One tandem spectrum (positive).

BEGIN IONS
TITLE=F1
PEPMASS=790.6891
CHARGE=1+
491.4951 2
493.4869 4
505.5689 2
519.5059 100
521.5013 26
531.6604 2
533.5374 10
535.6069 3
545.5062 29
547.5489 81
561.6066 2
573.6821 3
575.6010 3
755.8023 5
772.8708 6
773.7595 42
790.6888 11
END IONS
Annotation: The ion is C49H92NO6+. This scan alone may not settle the call. Observed at 1583 s.

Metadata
Source given for the study: soil microbial community
MS platform: LTQ Orbitrap Velos Pro
Method: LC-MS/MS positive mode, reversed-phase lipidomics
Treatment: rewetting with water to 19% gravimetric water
Time: 90 min after wet-up
Material: arid grassland soil
Title: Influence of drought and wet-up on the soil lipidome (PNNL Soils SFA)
